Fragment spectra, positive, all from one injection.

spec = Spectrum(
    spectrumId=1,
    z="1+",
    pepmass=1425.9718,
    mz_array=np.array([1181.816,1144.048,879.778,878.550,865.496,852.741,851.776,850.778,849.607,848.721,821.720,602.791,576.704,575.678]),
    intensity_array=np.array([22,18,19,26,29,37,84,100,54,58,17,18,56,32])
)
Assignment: Best ion formula, uncertain: C77H144NaO17P2+. This scan alone may not settle the call. Some main peaks are unassigned, so the spectrum may be mixed. tR 65.8 min.

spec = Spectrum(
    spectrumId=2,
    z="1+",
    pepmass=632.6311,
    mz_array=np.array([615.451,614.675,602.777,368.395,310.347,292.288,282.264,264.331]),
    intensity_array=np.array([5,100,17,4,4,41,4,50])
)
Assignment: Composition C42H82NO2+; not identified further. This scan alone may not settle the call. Some main peaks are unassigned, so the spectrum may be mixed. tR 66.0 min.

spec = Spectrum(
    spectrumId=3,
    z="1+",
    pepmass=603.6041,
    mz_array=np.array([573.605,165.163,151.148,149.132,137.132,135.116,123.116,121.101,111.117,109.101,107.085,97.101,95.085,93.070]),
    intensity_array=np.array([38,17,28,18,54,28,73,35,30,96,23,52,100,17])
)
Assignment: Candidate ion formulas, none certain: C41H79O2+ (91% of fragment height). Under C41H79O2+: assigned ions: 165.163 C12H21+, 151.148 C11H19+, 149.132 C11H17+, 137.132 C10H17+, 135.116 C10H15+, 123.116 C9H15+, 121.101 C9H13+, 111.117 C8H15+, 109.101 C8H13+, 107.085 C8H11+, 97.101 C7H13+, 95.085 C7H11+, 93.070 C7H9+. tR 66.0 min.

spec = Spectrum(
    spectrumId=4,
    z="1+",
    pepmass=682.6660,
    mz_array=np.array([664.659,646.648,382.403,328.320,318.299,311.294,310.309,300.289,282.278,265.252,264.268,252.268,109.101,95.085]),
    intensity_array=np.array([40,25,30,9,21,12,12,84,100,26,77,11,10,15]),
    assignment=["C43H86NO3+ (loss of H2O)","C43H84NO2+ (loss of 2 H2O)","C25H52NO+","C20H42NO2+","C18H40NO3+","C20H39O2+","C20H40NO+","C18H38NO2+","C18H36NO+","C18H33O+","C18H34N+","C17H34N+","C8H13+","C7H11+"]
)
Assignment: C43H88NO4+; most likely C43H87NO4 as [M+H]+. No structure assigned. tR 66.1 min.

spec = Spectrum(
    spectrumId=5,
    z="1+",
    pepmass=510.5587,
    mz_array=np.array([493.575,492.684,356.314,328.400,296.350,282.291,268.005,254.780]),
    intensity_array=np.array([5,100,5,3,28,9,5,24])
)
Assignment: Best ion formula, uncertain: C34H72NO+. This scan alone may not settle the call. tR 66.1 min.

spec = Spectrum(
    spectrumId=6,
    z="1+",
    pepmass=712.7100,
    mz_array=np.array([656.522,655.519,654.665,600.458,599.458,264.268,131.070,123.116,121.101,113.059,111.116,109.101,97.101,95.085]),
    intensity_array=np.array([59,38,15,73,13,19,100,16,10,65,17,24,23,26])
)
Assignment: Fragments with one fitting formula: 123.116 C9H15+, 121.101 C9H13+, 111.116 C8H15+, 109.101 C8H13+, 97.101 C7H13+, 95.085 C7H11+. tR 66.7 min.

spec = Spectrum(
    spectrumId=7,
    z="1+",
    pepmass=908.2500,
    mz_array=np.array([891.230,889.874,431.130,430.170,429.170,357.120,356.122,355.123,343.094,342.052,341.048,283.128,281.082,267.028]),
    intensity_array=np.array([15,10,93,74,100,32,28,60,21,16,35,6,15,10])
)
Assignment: Reads as siloxane background ion. This scan alone may not settle the call. tR 66.7 min.

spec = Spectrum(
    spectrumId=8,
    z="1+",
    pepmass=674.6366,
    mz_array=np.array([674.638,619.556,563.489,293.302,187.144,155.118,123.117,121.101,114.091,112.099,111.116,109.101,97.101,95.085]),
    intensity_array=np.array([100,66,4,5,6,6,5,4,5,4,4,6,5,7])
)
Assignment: Composition C42H85NNaO3+; not identified further. This ion alone may not settle the call. tR 66.7 min.

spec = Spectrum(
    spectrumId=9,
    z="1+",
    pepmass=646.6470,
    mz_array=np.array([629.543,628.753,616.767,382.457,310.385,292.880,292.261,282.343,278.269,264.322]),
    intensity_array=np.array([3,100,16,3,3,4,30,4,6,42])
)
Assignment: Best ion formula, uncertain: C43H84NO2+. This scan alone may not settle the call. Some main peaks are unassigned, so the spectrum may be mixed. tR 66.8 min.

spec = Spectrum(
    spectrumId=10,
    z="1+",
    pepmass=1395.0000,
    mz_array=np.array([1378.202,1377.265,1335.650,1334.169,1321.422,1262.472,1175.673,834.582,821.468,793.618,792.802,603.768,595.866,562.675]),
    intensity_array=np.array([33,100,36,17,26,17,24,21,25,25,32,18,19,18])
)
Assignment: Best ion formula, uncertain: C75H146NO17P2+. Some main peaks are unassigned, so the spectrum may be mixed. tR 67.1 min.

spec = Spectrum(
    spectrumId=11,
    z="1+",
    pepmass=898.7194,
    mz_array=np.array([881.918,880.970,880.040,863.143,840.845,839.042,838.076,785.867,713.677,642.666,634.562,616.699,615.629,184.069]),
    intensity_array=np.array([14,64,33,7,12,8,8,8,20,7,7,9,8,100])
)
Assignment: Best ion formula, uncertain: C52H101NO8P+. tR 67.1 min.

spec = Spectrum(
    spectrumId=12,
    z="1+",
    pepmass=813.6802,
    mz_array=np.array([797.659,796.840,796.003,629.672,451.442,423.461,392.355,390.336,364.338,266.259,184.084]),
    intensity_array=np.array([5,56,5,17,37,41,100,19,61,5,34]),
    assignment=["","","","C43H85N2+ (loss of C4H9O6P)","","","","C25H44NO2+","","","C8H12N2O3+•"]
)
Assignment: Likely the lipid SM 42:2;O2 (C47H93N2O6P, [M+H]+). This scan alone may not settle the call. tR 67.2 min.

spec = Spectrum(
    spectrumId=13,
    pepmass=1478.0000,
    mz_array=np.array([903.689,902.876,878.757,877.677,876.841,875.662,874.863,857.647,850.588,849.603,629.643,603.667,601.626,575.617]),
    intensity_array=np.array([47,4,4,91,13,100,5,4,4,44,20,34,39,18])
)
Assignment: Best ion formula, uncertain: C81H148NaO17P2+. This scan alone may not settle the call. Some main peaks are unassigned, so the spectrum may be mixed. tR 67.3 min.

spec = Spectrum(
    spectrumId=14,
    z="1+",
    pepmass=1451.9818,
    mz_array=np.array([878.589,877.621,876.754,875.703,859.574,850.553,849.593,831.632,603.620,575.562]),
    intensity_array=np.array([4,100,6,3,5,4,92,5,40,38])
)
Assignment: Best ion formula, uncertain: C79H146NaO17P2+. This scan alone may not settle the call. Some main peaks are unassigned, so the spectrum may be mixed. tR 67.4 min.

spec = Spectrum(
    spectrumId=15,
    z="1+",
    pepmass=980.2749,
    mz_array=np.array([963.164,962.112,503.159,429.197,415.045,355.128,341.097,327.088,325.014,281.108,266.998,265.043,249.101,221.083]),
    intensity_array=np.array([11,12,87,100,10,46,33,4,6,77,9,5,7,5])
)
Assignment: Reads as siloxane background ion. This scan alone may not settle the call. tR 67.8 min.

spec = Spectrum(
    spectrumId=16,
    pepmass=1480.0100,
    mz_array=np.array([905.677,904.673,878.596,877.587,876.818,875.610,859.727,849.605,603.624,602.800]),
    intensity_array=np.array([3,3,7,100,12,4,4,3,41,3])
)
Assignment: Best ion formula, uncertain: C81H150NaO17P2+. This scan alone may not settle the call. Some main peaks are unassigned, so the spectrum may be mixed. tR 67.9 min.

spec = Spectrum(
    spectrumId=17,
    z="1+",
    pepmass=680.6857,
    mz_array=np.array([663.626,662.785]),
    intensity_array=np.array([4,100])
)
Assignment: Composition C44H90NO3+; not identified further. This scan alone may not settle the call. Some main peaks are unassigned, so the spectrum may be mixed. tR 67.9 min.

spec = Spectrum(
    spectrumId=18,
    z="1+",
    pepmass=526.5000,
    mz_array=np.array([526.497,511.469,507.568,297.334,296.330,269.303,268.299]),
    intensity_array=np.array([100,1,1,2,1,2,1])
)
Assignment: Reads as inorganic or metal-containing ion. This scan alone may not settle the call. tR 68.3 min.

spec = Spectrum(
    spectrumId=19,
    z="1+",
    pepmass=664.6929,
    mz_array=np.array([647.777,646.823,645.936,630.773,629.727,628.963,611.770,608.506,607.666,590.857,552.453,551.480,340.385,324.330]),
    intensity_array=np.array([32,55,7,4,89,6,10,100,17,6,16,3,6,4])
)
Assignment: Best ion formula, uncertain: C44H90NO2+. This scan alone may not settle the call. Some main peaks are unassigned, so the spectrum may be mixed. tR 68.3 min.

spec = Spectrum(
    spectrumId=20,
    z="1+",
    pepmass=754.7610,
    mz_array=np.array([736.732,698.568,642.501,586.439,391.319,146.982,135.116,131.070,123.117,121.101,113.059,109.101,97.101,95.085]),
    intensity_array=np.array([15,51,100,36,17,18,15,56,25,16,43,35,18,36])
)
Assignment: Fragments with one fitting formula: 135.116 C10H15+, 123.117 C9H15+, 121.101 C9H13+, 109.101 C8H13+, 97.101 C7H13+, 95.085 C7H11+. tR 68.4 min.

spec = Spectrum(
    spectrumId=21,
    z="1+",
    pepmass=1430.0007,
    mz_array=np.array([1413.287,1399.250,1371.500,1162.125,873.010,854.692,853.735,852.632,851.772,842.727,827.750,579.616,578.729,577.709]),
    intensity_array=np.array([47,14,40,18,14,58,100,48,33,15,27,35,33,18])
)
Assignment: Best ion formula, uncertain: C79H147O17P2+. This ion alone may not settle the call. Some main peaks are unassigned, so the spectrum may be mixed. tR 68.5 min.

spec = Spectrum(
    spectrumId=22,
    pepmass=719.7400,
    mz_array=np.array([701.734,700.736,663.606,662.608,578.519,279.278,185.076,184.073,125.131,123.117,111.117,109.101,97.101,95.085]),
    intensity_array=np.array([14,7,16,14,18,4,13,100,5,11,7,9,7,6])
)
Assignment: Precursor loses H2O to 701.734. Fragments with one fitting formula: 123.117 C9H15+, 111.117 C8H15+, 109.101 C8H13+, 97.101 C7H13+, 95.085 C7H11+. tR 68.7 min.

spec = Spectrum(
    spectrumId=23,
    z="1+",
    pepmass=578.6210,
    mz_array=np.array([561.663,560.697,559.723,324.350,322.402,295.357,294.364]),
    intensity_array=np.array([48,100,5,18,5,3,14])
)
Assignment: Best ion formula, uncertain: C39H80NO+. This scan alone may not settle the call. tR 69.0 min.

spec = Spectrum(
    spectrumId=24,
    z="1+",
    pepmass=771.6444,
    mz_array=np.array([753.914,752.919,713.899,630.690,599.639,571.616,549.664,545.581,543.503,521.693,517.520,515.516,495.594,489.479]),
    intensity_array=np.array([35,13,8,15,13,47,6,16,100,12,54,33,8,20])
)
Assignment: Composition C47H88NaO6+; not identified further. This scan alone may not settle the call. tR 69.0 min.

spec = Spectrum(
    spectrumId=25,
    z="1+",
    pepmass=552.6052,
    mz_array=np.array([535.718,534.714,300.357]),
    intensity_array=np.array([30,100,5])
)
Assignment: Best ion formula, uncertain: C37H78NO+. tR 69.1 min.

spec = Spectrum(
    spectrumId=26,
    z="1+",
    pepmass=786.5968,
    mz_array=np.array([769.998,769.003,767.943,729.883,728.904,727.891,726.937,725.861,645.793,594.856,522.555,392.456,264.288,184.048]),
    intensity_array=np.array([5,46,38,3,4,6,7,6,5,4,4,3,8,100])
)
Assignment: Best ion formula, uncertain: C44H85NO8P+. tR 69.1 min.

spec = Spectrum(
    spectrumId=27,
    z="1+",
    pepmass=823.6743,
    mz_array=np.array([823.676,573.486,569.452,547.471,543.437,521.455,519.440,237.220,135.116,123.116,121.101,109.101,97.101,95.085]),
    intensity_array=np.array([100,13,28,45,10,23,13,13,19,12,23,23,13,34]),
    assignment=["C51H92NaO6+ (precursor)","","","","","","","C16H29O+","C10H15+","C9H15+","C9H13+","C8H13+","C7H13+","C7H11+"]
)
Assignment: Best ion formula, uncertain: C51H92NaO6+. tR 69.2 min.

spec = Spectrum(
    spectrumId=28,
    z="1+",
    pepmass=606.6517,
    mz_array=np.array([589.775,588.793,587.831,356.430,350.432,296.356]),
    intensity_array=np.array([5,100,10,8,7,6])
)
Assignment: Reads as inorganic or metal-containing ion. This scan alone may not settle the call. tR 69.8 min.

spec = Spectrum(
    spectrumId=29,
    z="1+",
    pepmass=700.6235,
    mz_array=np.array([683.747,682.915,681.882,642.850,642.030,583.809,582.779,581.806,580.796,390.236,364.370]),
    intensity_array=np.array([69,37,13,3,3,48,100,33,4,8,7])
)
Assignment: Best ion formula, uncertain: C42H86NO4S+. This ion alone may not settle the call. Some main peaks are unassigned, so the spectrum may be mixed. tR 69.8 min.

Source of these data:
Source: Homo sapiens
MS platform: LTQ Orbitrap Velos
Run details: time: 48 h; material: primary human airway epithelial cells; treatment: mock infection; method: lipidomics LC-MS/MS positive mode, HSS T3 column, LTQ Orbitrap Velos
Project: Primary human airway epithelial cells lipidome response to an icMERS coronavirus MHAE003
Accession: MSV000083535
